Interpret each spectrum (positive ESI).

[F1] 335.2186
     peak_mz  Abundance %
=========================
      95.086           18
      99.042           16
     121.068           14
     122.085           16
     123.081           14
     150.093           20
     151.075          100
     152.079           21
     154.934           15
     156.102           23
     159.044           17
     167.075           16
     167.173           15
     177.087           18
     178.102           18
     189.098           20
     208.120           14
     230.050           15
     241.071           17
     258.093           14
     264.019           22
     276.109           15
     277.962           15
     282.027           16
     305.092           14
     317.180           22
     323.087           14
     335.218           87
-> Best ion formula, uncertain: C18H32NaO4+. The call may need more than this one scan. Much of the strong signal is not assigned to this ion. RT 5.9 min.

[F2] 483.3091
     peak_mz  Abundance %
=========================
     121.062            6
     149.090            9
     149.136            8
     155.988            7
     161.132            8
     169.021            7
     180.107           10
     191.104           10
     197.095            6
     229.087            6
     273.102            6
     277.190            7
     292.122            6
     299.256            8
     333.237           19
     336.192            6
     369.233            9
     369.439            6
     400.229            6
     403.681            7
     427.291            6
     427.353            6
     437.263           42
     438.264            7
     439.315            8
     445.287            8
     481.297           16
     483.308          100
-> Fragments with one fitting formula: 161.132 C12H17+. Formula: undetermined. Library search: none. RT 6.0 min.

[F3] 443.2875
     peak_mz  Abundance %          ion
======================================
      85.030            4
     107.085            2     C8H11+
     120.086            1
     121.101            1     C9H13+
     133.102            1
     144.102            1  C7H14NO2+
     147.118            2
     151.074            1 C7H12NaO2+
     153.098            2
     155.084            1    C12H11+
     157.101            1    C12H13+
     174.089            1 C9H13NNaO+
     175.147            2    C13H19+
     180.087            1
     181.095            1 C7H14N2NaO2+
     235.106            2
     236.112            1
     284.200            1
     287.124            1 C15H20NaO4+ loss of C9H20N2
     293.274            1
     305.147            1
     323.222            1 C19H31O4+ loss of C5H9N2Na
     341.196            1
     369.277            1 C23H38NaO2+ loss of CH2N2O2
     370.277            1
     425.276            2 C24H38N2NaO3+ loss of H2O
     441.274            2
     443.287          100  precursor
-> Best ion formula, uncertain: C24H40N2NaO4+. A better scan would help confirm this. RT 5.6 min.

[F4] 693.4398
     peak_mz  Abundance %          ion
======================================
     353.181            1
     362.267            1
     385.221            1 C18H34NaO7+
     437.195            1
     443.256            1
     554.812            1
     560.154            1
     563.380            1
     621.418           14
     622.419            6
     623.423            2
     693.439          100  precursor
-> Best ion formula, uncertain: C33H66NaO13+. RT 5.9 min.
Ranked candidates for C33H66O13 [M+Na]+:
- 49% CC(O)COC(C)COC(C)COC(C)COC(C)COC(C)COC(C)COC(C)COC(C)COC(C)COCCC(=O)O
- 51% other

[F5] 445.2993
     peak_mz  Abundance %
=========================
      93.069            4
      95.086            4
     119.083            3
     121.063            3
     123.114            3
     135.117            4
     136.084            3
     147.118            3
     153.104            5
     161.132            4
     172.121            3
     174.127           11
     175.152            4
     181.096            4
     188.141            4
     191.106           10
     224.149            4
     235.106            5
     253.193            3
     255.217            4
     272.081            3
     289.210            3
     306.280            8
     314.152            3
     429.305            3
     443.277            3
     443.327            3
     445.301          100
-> Fragments with one fitting formula: 174.127 C12H16N+, 161.132 C12H17+, 135.117 C10H15+, 95.086 C7H11+, 93.069 C7H9+. Formula: undetermined. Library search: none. RT 6.0 min.

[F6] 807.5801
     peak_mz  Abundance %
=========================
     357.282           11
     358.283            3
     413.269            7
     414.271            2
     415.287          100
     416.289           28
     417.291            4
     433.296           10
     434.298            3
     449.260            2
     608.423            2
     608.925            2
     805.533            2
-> Best ion formula, uncertain: C48H80NaO8+. A better scan would help confirm this. RT 6.0 min.

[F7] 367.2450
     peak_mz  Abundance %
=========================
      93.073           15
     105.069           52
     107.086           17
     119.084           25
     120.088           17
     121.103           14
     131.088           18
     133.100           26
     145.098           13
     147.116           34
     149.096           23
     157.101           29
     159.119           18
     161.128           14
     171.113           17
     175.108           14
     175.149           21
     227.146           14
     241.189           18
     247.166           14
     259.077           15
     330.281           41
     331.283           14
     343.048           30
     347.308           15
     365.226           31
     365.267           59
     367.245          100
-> Fragments with one fitting formula: 157.101 C12H13+, 147.116 C11H15+, 107.086 C8H11+, 105.069 C8H9+. Formula: undetermined. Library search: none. RT 5.3 min.

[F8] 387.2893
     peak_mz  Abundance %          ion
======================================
     105.070           40      C8H9+
     107.086           56     C8H11+
     115.077           31
     119.086           50     C9H11+
     121.101           43     C9H13+
     131.085           62    C10H11+
     133.101           78    C10H13+
     135.117           65    C10H15+
     143.086           33
     145.101           51    C11H13+
     147.117           98    C11H15+
     149.132           32    C11H17+
     157.100           56    C12H13+
     159.117          100    C12H15+
     161.132           78    C12H17+
     171.116           31    C13H15+
     173.132           69    C13H17+
     175.111           31   C12H15O+
     175.148           50    C13H19+
     177.128           41   C12H17O+
     185.132           60    C14H17+
     199.148           52 C15H19+ loss of C10H20O3
     213.163           79 C16H21+ loss of C9H18O3
     215.178           29
     227.178           30 C17H23+ loss of C8H16O3
     337.251           44 C24H33O+ loss of CH6O2
     369.278           97 C25H37O2+ loss of H2O
     370.282           31
-> [M+H-2H2O]+ of C25H42O5; probably COC(=O)CCC(C)C1CCC2C3C(O)C(O)C4CC(O)CCC4(C)C3CCC12C or a near isomer. Class: Steroids and steroid derivatives. RT 5.6 min.

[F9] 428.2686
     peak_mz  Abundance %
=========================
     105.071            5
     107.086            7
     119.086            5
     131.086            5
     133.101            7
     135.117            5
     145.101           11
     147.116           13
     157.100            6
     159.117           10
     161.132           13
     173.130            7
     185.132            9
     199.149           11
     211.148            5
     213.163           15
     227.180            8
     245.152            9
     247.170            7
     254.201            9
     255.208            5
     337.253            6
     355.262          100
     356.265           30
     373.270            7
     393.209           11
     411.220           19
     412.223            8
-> Fragments with one fitting formula: 161.132 C12H17+, 159.117 C12H15+, 157.100 C12H13+, 147.116 C11H15+, 145.101 C11H13+, 135.117 C10H15+, 133.101 C10H13+, 131.086 C10H11+, 119.086 C9H11+, 107.086 C8H11+. Formula: undetermined. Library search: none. RT 5.3 min.

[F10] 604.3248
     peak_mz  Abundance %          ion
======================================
     146.061            3
     147.113            1
     174.052            1
     192.067            2
     203.146            1
     214.047          100 C10H9NNaO3+
     215.050           12
     216.053            1
     337.251            1
     355.257            2
     356.266            2
     357.275            4 C22H38NaO2+
     413.265           36 C24H38NaO4+ loss of C10H9NO3
     414.268            8
     415.273            2
     429.232            1
     431.274            3
     432.285            2
     447.241            3
     449.257            1
     467.265            1
     602.285            1
     604.323           57  precursor
-> Best ion formula, uncertain: C34H47NNaO7+. RT 6.2 min.
Ranked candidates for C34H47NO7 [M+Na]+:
- 23% CC(CCC(=O)O)C1CCC2C3C(O)CC4CC(OC(=O)CC5C(=O)Nc6ccccc65)CCC4(C)C3CC(O)C12C (in silico)
- 77% other

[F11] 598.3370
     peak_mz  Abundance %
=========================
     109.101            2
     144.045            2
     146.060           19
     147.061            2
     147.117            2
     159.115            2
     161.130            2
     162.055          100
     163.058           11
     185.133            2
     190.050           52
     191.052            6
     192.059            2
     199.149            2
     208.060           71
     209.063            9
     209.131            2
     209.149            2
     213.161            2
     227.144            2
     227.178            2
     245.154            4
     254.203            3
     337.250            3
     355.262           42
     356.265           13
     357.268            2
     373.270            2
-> Formula: undetermined. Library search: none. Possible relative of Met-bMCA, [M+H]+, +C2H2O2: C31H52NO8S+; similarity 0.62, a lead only. RT 5.9 min.

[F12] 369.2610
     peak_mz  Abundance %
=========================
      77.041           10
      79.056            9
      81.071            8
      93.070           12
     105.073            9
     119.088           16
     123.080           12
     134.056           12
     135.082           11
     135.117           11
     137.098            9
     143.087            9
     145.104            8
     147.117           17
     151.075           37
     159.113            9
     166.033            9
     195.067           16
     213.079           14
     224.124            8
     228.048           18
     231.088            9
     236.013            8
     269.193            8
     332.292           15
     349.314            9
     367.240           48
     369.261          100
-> Best ion formula, uncertain: C21H37O5+. A better scan would help confirm this. RT 5.5 min.

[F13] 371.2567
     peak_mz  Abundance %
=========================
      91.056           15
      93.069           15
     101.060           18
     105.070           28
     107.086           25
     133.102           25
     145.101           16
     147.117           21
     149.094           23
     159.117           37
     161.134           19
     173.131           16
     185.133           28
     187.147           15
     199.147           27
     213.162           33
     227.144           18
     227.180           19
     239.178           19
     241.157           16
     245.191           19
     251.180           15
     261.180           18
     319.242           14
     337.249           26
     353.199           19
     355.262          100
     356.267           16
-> The ion is C24H35O3+. RT 5.8 min.

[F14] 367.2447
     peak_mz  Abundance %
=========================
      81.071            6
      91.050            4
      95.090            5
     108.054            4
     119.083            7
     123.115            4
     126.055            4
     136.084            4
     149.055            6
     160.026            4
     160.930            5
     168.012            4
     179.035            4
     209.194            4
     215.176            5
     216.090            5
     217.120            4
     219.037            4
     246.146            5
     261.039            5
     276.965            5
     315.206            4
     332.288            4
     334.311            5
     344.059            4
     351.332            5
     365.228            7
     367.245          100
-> Tentatively bempedoic acid, CC(C)(CCCCCC(O)CCCCCC(C)(C)C(=O)O)C(=O)O or a related isomer (C19H36O5, [M+Na]+). RT 5.4 min.

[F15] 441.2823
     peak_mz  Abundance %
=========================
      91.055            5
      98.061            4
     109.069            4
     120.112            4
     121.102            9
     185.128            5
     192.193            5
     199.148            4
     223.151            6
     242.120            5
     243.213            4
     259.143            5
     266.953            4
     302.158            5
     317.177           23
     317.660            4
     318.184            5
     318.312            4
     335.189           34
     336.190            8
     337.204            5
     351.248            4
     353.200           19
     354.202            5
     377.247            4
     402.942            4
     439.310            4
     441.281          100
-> Fragments with one fitting formula: 121.102 C9H13+, 120.112 C4H14N3O+, 98.061 C5H8NO+, 91.055 C7H7+. Formula: undetermined. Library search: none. RT 5.3 min.

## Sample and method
Sample origin: Mus musculus
Instrument: maXis
Study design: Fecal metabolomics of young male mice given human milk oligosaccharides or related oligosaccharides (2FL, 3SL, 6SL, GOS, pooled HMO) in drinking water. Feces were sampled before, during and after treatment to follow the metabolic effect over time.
Material: feces
Method: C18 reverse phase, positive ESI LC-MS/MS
Time: day of treatment: d3
Treatment stage: Treatment
Treatment: 2FL in drinking water
Tags: Metabolomics
Accession: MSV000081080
